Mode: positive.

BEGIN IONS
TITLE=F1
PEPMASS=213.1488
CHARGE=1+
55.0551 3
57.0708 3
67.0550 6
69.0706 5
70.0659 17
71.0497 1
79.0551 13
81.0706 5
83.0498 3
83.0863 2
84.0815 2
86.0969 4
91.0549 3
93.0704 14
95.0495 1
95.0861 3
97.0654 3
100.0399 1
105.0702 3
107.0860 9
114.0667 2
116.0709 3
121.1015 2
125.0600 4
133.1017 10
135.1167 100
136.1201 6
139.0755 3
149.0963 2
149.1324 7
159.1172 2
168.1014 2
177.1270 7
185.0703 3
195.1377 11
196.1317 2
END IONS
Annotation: Losses from the precursor: H2O to 195.1377. Small ions: 149.1324 C11H17+, 135.1167 C10H15+, 107.0860 C8H11+, 93.0704 C7H9+, 79.0551 C6H7+, 67.0550 C5H7+. No confident formula. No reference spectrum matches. Retention 175 s. CE 40.

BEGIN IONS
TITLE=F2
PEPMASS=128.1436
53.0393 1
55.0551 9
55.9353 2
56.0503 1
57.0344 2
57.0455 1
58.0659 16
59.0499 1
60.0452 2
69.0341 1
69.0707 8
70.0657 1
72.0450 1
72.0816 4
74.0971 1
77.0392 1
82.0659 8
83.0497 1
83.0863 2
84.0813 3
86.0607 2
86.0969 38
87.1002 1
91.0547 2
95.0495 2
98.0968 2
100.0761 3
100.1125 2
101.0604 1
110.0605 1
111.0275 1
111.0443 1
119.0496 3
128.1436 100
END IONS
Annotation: Likely formula C8H17N ([M+H]+, ion C8H18N+). (p = 0.86) The spectrum may be mixed. Retention 179 s. CE 40.
Peaks: 55.0551 = C4H7+; 58.0659 = C3H8N+; 69.0707 = C5H9+; 72.0816 = C4H10N+; 83.0863 = C6H11+; 84.0813 = C5H10N+; 86.0969 = C5H12N+; 98.0968 = C6H12N+; 100.1125 = C6H14N+; 128.1436 = C8H18N+ (precursor)

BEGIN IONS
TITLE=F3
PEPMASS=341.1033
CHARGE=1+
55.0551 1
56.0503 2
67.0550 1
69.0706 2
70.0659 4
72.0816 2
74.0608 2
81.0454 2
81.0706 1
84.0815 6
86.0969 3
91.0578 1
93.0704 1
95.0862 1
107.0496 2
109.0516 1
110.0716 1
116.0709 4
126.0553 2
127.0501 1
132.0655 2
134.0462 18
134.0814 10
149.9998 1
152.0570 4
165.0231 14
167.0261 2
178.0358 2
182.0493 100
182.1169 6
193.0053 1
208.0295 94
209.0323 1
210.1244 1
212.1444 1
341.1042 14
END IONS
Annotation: Small ions: 134.0814 C5H12NO3+, 84.0815 C5H10N+. No confident formula. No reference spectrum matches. Retention 182 s. CE 40.

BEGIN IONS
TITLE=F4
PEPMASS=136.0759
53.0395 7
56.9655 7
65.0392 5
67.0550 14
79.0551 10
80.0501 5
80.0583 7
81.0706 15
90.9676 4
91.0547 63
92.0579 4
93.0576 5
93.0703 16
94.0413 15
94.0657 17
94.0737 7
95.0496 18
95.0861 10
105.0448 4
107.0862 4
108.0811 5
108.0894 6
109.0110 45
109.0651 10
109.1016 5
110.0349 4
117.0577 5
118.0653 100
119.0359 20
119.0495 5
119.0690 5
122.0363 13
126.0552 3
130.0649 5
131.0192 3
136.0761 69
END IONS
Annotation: Ion formula C8H10NO+; adduct and structure open. A better scan would help confirm this. (p = 0.98) The spectrum may be mixed. Retention 179 s. CE 40.
Peaks: 53.0395 = C4H5+; 65.0392 = C5H5+; 67.0550 = C5H7+; 79.0551 = C6H7+; 80.0501 = C5H6N+; 81.0706 = C6H9+; 91.0547 = C7H7+; 93.0703 = C7H9+; 94.0413 = C6H6O+•; 94.0657 = C6H8N+; 95.0496 = C6H7O+; 108.0811 = C7H10N+; 109.0651 = C7H9O+; 118.0653 = C8H8N+; 119.0495 = C8H7O+; 136.0761 = C8H10NO+ (precursor)

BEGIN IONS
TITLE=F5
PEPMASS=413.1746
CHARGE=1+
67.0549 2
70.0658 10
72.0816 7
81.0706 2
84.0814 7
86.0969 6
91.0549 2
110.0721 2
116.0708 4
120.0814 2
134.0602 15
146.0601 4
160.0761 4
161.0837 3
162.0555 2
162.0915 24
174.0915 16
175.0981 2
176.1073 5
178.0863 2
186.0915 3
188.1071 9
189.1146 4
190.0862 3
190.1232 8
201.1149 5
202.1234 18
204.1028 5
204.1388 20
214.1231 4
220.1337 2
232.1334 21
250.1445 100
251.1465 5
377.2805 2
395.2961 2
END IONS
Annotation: Small ions: 86.0969 C5H12N+, 84.0814 C5H10N+, 72.0816 C4H10N+, 70.0658 C4H8N+. Ranked ion formulas (unconfirmed): C19H29N2O6S+ (score 0.50, explains 100%). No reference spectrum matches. Retention 177 s. CE 40.

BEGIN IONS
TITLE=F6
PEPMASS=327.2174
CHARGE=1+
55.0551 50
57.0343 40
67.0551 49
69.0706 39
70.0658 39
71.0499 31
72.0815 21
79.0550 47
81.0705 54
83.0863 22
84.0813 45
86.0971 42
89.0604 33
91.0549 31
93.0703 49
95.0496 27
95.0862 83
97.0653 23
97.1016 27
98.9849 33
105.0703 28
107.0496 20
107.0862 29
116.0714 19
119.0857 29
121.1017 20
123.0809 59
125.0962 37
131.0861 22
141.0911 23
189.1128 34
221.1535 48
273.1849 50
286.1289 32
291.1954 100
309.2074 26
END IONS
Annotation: Losses from the precursor: H2O to 309.2074. Small ions: 123.0809 C8H11O+, 121.1017 C9H13+, 119.0857 C9H11+, 116.0714 C5H10NO2+, 107.0862 C8H11+, 107.0496 C7H7O+, 105.0703 C8H9+, 97.1016 C7H13+, 97.0653 C6H9O+, 95.0862 C7H11+, 95.0496 C6H7O+, 93.0703 C7H9+, 91.0549 C7H7+, 89.0604 C4H9O2+, 86.0971 C5H12N+, 84.0813 C5H10N+, 83.0863 C6H11+, 81.0705 C6H9+, 79.0550 C6H7+, 72.0815 C4H10N+, 71.0499 C4H7O+, 70.0658 C4H8N+, 69.0706 C5H9+, 67.0551 C5H7+, 57.0343 C3H5O+, 55.0551 C4H7+. Possible markers: 91.0549 (benzyl or tropylium), 89.0604 (polyethylene glycol unit), 86.0971 (leucine or isoleucine immonium). No confident formula. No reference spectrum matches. Retention 183 s. CE 40.

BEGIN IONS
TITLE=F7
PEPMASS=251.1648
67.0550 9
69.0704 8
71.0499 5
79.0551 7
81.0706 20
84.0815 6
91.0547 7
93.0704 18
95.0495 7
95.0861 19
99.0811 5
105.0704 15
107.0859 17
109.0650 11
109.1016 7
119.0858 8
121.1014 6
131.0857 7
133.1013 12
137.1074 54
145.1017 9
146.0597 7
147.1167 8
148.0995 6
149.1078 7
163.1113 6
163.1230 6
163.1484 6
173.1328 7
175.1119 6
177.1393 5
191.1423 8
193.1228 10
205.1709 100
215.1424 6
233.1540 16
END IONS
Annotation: Ion formula probably C15H23O3+. The spectrum may be mixed. Retention 176 s. CE 40.

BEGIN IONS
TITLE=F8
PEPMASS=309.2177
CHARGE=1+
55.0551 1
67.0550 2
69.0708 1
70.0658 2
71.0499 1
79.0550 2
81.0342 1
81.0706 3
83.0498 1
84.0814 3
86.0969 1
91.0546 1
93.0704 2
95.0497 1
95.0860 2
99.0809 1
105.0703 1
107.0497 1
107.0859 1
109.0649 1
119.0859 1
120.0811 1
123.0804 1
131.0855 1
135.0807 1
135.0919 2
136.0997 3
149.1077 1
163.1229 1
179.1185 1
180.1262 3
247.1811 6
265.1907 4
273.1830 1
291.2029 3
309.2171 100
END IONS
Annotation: Small ions: 163.1229 C10H15N2+, 149.1077 C9H13N2+, 135.0919 C8H11N2+, 131.0855 C10H11+, 120.0811 C8H10N+, 119.0859 C9H11+, 107.0859 C8H11+, 107.0497 C7H7O+, 105.0703 C8H9+, 99.0809 C6H11O+, 95.0860 C7H11+, 95.0497 C6H7O+, 93.0704 C7H9+, 91.0546 C7H7+, 86.0969 C5H12N+, 84.0814 C5H10N+, 83.0498 C5H7O+, 81.0706 C6H9+, 81.0342 C5H5O+, 79.0550 C6H7+, 71.0499 C4H7O+, 70.0658 C4H8N+, 69.0708 C5H9+, 67.0550 C5H7+, 55.0551 C4H7+. Possible markers: 120.0811 (phenylalanine immonium), 91.0546 (benzyl or tropylium), 86.0969 (leucine or isoleucine immonium). No confident formula. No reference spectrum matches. Retention 178 s. CE 40.

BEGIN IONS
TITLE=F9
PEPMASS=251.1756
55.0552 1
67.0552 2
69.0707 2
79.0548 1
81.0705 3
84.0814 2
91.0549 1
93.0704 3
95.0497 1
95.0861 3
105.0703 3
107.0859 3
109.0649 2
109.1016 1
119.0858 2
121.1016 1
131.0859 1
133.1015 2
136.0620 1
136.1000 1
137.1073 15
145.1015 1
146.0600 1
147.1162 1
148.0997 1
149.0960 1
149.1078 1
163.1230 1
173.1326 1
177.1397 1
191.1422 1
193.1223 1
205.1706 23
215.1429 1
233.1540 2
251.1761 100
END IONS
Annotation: Likely formula C14H22N2O2 ([M+H]+, ion C14H23N2O2+). (p = 0.79). Retention 175 s. CE 40.
Peaks: 55.0552 = C4H7+; 67.0552 = C5H7+; 69.0707 = C5H9+; 79.0548 = C6H7+; 81.0705 = C6H9+; 84.0814 = C5H10N+; 91.0549 = C7H7+; 93.0704 = C7H9+; 95.0497 = C6H7O+; 95.0861 = C7H11+; 105.0703 = C8H9+; 107.0859 = C8H11+; 109.0649 = C7H9O+; 109.1016 = C8H13+; 119.0858 = C9H11+; 121.1016 = C9H13+; 131.0859 = C10H11+; 133.1015 = C10H13+; 137.1073 = C8H13N2+; 145.1015 = C11H13+; 149.1078 = C9H13N2+; 173.1326 = C13H17+; 177.1397 = C11H17N2+; 193.1223 = C12H17O2+; 205.1706 = C13H21N2+; 251.1761 = C14H23N2O2+ (precursor)

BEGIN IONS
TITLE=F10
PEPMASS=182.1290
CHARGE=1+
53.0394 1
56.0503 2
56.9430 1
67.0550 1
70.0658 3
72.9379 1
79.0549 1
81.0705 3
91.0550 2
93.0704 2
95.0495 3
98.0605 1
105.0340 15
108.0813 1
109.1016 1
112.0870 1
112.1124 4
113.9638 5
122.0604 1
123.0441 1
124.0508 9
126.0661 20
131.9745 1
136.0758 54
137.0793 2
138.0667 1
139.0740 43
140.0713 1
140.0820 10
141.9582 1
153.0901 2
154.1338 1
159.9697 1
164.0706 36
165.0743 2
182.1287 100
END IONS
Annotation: Likely formula C9H15N3O ([M+H]+, ion C9H16N3O+). (p = 0.86). Retention 175 s. CE 40.
Peaks: 70.0658 = C4H8N+; 81.0705 = C6H9+; 91.0550 = C7H7+; 95.0495 = C6H7O+; 112.1124 = C7H14N+; 124.0508 = C5H6N3O+; 126.0661 = C5H8N3O+; 136.0758 = C8H10NO+; 139.0740 = C6H9N3O+•; 140.0820 = C6H10N3O+; 182.1287 = C9H16N3O+ (precursor)

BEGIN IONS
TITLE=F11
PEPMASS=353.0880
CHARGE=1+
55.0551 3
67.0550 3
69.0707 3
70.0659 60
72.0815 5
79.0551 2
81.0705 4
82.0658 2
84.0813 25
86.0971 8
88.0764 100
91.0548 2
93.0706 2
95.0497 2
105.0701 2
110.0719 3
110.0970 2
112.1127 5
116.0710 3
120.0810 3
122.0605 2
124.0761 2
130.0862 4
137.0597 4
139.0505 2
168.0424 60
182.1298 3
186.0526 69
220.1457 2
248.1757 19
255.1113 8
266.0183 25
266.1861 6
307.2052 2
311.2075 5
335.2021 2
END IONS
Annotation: Reads as metal adduct ion. (p = 0.54). Retention 179 s. CE 40.

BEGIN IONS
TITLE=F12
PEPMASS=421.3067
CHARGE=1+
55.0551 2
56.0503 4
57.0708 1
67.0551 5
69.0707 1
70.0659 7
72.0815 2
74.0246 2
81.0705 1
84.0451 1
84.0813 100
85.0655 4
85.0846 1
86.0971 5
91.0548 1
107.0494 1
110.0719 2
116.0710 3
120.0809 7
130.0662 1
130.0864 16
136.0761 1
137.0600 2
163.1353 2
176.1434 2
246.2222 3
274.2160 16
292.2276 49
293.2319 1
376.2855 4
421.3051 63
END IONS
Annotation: Ion formula probably C24H41N2O4+. (p = 0.73). Retention 183 s. CE 40.
Peaks: 67.0551 = C5H7+; 70.0659 = C4H8N+; 84.0813 = C5H10N+; 85.0655 = C5H9O+; 86.0971 = C5H12N+; 120.0809 = C8H10N+; 130.0864 = C6H12NO2+; 292.2276 = C18H30NO2+; 376.2855 = C23H38NO3+; 421.3051 = C24H41N2O4+ (precursor)

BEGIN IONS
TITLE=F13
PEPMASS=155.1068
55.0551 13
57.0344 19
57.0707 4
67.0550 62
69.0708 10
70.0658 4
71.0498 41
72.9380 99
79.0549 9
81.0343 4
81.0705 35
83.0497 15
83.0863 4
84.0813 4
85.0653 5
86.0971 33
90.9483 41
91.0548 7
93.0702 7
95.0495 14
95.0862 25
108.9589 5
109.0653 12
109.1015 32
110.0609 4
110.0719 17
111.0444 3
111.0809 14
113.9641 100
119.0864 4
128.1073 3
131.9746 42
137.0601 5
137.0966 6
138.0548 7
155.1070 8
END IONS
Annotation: Losses from the precursor: CH2O2 to 109.1015. Small ions: 137.0966 C9H13O+, 111.0809 C7H11O+, 109.1015 C8H13+, 109.0653 C7H9O+, 95.0862 C7H11+, 95.0495 C6H7O+, 93.0702 C7H9+, 86.0971 C5H12N+, 85.0653 C5H9O+, 83.0497 C5H7O+, 81.0705 C6H9+, 79.0549 C6H7+, 71.0498 C4H7O+, 69.0708 C5H9+, 67.0550 C5H7+, 57.0344 C3H5O+, 55.0551 C4H7+. Possible markers: 86.0971 (leucine or isoleucine immonium). No confident formula. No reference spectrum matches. The spectrum may be mixed. Retention 184 s. CE 40.

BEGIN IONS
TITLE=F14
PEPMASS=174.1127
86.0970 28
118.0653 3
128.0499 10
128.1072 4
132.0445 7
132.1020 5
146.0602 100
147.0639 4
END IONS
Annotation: Likely formula C8H15NO3 ([M+H]+, ion C8H16NO3+). Some main peaks are unassigned, so the spectrum may be mixed. The spectrum may be mixed. Retention 179 s. CE 40.

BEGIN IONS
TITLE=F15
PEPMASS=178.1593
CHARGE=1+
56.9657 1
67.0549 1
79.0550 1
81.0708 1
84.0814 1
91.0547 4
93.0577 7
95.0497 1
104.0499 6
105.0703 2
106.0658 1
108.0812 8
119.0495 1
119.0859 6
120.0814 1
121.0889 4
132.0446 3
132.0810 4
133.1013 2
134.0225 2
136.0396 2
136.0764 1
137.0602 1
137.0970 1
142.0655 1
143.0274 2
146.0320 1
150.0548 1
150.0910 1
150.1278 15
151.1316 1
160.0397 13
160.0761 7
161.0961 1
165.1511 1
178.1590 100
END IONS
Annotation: Likely formula C12H19N ([M+H]+, ion C12H20N+). (p = 0.75). Retention 180 s. CE 40.
Peaks: 67.0549 = C5H7+; 79.0550 = C6H7+; 81.0708 = C6H9+; 84.0814 = C5H10N+; 91.0547 = C7H7+; 93.0577 = C6H7N+•; 105.0703 = C8H9+; 106.0658 = C7H8N+; 108.0812 = C7H10N+; 119.0859 = C9H11+; 120.0814 = C8H10N+; 121.0889 = C8H11N+•; 133.1013 = C10H13+; 150.1278 = C10H16N+; 178.1590 = C12H20N+ (precursor)

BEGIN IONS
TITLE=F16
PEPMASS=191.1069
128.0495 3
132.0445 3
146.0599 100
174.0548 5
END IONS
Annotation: Likely calcium adduct ion: CaC6H19N2O2+. (p = 0.58). Retention 175 s. CE 40.

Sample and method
Organism: Mus musculus
MS platform: ABI Sciex 5600 TripleTOF
Material: Feces
Treatment: ovariectomy plus saline injection
This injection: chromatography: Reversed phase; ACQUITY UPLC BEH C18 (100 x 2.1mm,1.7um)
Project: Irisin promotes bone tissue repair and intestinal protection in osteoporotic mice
